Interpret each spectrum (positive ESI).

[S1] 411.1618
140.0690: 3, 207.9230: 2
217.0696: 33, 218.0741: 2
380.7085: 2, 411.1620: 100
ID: [M+Na]+ of C18H28O9; best candidate, uncertain: 1,4,7,14,17-pentaoxacyclotricosane-8,13,18,23-tetrone, O=C1CCCCC(=O)OCCOC(=O)CCCCC(=O)OCCOCCO1. Likely class: Carboxylic acids and derivatives. Another ion of the same compound would help confirm this. Estimated probability 0.58. Retention time: 0.6 min.

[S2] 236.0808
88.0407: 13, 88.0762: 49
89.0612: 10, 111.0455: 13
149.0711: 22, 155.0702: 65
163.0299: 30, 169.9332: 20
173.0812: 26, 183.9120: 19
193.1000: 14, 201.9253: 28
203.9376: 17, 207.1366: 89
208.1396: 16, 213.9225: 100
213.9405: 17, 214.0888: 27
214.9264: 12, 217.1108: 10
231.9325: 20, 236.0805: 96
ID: By mass alone: 89.0612 C4H9O2+, 88.0762 C4H10NO+, 88.0407 C3H6NO2+. No confident formula. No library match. Retention time: 0.6 min.

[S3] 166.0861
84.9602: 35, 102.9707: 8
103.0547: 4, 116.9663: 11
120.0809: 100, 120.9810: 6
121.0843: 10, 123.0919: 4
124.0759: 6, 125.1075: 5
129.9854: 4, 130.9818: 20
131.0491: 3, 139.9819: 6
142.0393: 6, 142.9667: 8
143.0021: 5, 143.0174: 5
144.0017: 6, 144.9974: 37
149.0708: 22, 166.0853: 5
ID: Losses from the precursor: CH2O2 to 120.0809. Likely Phenylalanine, NC(Cc1ccccc1)C(=O)O (C9H11NO2, [M+H]+). Retention time: 0.6 min.

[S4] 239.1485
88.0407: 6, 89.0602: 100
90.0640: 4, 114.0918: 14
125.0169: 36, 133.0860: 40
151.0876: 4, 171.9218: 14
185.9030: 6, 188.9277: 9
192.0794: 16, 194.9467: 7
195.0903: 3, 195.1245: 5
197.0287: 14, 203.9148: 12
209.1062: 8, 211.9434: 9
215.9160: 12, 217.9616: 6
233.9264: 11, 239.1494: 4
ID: Ion C10H23O6+, likely [M+H]+ of C10H22O6; structure open. Estimated probability 0.82. Retention time: 0.7 min.
Structure candidates for C10H22O6 [M+H]+, most likely first: 41% pentaethylene glycol, OCCOCCOCCOCCOCCO; 59% none of these

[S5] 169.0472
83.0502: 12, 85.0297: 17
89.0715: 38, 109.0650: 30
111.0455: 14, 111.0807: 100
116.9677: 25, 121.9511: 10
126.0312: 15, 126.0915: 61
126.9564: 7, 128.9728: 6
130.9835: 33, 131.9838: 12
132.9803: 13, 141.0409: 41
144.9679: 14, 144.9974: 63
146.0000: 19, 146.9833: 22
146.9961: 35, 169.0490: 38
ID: By mass alone: 89.0715 C3H9N2O+, 85.0297 C4H5O2+. No confident formula. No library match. Retention time: 0.7 min.

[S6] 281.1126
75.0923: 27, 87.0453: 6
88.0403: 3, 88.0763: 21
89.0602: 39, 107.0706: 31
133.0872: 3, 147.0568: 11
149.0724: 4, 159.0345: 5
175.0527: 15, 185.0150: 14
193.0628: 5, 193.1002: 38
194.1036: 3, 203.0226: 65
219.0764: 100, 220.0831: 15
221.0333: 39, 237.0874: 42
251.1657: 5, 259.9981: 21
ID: Tentative composition C13H17N2O5+. This scan alone may not settle the call. Estimated probability 0.69. Retention time: 0.8 min.
Structure candidates for C13H18N2O6 [M+H-H2O]+, most likely first: 16% Cc1ccc(NC(=O)OCCO)cc1NC(=O)OCCO; 84% none of these

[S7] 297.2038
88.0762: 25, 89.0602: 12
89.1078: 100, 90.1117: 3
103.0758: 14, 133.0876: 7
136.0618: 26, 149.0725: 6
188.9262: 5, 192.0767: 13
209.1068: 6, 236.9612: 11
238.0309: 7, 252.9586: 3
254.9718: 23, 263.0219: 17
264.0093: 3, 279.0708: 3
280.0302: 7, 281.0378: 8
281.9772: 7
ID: By mass alone: 89.1078 C4H13N2+, 89.0602 C4H9O2+, 88.0762 C4H10NO+. No confident formula. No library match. Retention time: 0.8 min.

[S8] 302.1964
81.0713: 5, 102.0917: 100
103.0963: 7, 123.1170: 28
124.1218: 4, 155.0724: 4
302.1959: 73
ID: [M+H]+ of C15H27NO5; best candidate, uncertain: CC1(C)CC(OC(=O)CCC(=O)O)CC(C)(C)N1CCO. Estimated probability 0.66. Retention time: 0.8 min.
Structure candidates for C15H27NO5 [M+H]+, most likely first: 66% CC1(C)CC(OC(=O)CCC(=O)O)CC(C)(C)N1CCO; 5% CC1(C)CC(O)CC(C)(C)N1CCOC(=O)CCC(=O)O; 4% CCON1C(C)(C)CC(OC(=O)CCC(=O)O)CC1(C)C; 3% CC(O)N1C(C)(C)CC(OC(=O)CCC(=O)O)CC1(C)C; 22% none of these

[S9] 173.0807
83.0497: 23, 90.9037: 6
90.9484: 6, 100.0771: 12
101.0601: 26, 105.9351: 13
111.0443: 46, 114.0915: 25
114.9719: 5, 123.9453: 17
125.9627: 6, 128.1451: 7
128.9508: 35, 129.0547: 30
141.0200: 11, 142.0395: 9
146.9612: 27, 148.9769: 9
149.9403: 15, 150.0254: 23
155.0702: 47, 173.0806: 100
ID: The ion is C8H13O4+. Possibly formed in the source. Retention time: 0.8 min.

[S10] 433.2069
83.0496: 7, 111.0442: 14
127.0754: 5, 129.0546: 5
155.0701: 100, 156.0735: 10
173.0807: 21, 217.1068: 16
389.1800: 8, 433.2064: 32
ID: [M+H]+ of C20H32O10; best candidate, uncertain: 1,4,7,14,17,20-hexaoxacyclohexacosane-8,13,21,26-tetrone, O=C1CCCCC(=O)OCCOCCOC(=O)CCCCC(=O)OCCOCCO1. Likely class: Carboxylic acids and derivatives. Estimated probability 0.67. Retention time: 0.8 min.
Structure candidates for C20H32O10 [M+H]+, most likely first: 67% 1,4,7,14,17,20-hexaoxacyclohexacosane-8,13,21,26-tetrone, O=C1CCCCC(=O)OCCOCCOC(=O)CCCCC(=O)OCCOCCO1; 33% none of these

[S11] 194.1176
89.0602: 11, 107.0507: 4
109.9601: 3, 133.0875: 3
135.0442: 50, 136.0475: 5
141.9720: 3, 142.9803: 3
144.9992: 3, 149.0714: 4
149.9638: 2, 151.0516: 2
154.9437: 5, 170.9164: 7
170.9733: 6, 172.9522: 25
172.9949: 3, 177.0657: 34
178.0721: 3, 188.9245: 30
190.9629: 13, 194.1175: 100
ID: Losses from the precursor: C3H9N to 135.0442. The ion is C11H16NO2+. Retention time: 0.9 min.

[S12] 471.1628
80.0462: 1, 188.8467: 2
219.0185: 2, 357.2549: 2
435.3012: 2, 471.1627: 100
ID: The ion is C20H32KO10+. Another ion of the same compound would help confirm this. Retention time: 1.0 min.

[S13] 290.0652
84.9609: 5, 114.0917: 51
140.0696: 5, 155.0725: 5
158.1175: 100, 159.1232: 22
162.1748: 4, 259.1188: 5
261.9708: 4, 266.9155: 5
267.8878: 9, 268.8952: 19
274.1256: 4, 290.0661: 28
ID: Tentative composition C10H13KN5O3+. Another ion of the same compound would help confirm this. Retention time: 1.1 min.

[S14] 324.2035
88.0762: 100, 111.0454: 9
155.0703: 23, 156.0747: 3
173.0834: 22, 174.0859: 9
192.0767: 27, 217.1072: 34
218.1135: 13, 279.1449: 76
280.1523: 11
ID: Losses from the precursor: C2H7N to 279.1449. By mass alone: 88.0762 C4H10NO+. Formula candidates: C14H30NO7+ (78% of fragment height). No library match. Retention time: 1.1 min.

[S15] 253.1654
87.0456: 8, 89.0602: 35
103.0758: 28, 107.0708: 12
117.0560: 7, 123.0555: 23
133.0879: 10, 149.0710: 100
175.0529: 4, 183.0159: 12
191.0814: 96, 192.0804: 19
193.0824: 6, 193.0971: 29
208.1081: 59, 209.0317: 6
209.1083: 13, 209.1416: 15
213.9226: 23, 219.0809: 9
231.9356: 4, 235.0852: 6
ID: The ion is C11H25O6+. This scan alone may not settle the call. Some main peaks are unassigned, so the spectrum may be mixed. Retention time: 1.2 min.

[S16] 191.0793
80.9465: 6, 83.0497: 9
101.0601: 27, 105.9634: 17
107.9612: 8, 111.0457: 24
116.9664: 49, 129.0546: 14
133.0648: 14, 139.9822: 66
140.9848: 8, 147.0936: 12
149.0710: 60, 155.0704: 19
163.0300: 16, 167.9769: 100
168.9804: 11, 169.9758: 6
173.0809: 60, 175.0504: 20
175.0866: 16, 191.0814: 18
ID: Tentative composition C10H11N2O2+. Another ion of the same compound would help confirm this. Some main peaks are unassigned, so the spectrum may be mixed. Retention time: 1.2 min.

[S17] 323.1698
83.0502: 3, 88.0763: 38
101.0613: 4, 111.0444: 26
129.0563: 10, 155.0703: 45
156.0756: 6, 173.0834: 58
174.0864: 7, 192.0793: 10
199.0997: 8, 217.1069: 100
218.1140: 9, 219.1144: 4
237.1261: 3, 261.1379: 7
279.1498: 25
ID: Tentative composition C14H27O8+. Estimated probability 0.89. Retention time: 1.2 min.

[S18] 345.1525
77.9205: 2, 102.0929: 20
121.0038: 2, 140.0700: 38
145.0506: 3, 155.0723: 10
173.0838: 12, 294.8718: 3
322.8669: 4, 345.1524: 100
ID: Tentative composition C14H26NaO8+. Another ion of the same compound would help confirm this. Retention time: 1.2 min.

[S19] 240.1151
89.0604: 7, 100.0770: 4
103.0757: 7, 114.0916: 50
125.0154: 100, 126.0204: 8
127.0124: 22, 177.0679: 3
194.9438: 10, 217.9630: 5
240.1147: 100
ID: Tentative composition C13H19ClNO+. Estimated probability 0.69. Retention time: 1.2 min.

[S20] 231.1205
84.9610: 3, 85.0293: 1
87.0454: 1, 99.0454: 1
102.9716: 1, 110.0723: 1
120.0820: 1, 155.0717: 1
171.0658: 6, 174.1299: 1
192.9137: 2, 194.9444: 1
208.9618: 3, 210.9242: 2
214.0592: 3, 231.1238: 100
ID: No confident formula. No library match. Retention time: 1.2 min.

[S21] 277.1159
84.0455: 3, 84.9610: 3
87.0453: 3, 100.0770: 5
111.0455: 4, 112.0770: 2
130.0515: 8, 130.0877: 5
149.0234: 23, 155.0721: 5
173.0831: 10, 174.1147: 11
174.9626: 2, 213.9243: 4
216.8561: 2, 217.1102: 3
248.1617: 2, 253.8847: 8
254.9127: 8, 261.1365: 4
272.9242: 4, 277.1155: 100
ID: [M+Na]+ of C12H18N2O4; a weak lead is Cc1ccc(NC(=O)OCCOCCO)cc1N or something close to it. Likely class: Benzene and substituted derivatives. Another ion of the same compound would help confirm this. Estimated probability 0.50. Retention time: 1.3 min.

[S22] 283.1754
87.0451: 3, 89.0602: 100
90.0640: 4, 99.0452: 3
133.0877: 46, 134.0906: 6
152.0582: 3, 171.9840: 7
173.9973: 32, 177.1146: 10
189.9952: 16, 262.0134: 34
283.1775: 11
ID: [M+H]+ of C12H26O7; best candidate, uncertain: Hexaethylene glycol, OCCOCCOCCOCCOCCOCCO. Likely class: Organooxygen compounds. Estimated probability 0.69. Retention time: 1.3 min.
Structure candidates for C12H26O7 [M+H]+, most likely first: 69% Hexaethylene glycol, OCCOCCOCCOCCOCCOCCO; 31% none of these

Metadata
Source: Homo sapiens
Instrument: Q Exactive
Study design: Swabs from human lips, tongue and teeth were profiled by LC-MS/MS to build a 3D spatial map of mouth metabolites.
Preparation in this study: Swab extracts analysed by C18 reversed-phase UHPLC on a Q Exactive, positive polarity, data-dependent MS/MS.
Material: mouth swab
Method: C18 RP-UHPLC, Q Exactive, positive mode
Dataset: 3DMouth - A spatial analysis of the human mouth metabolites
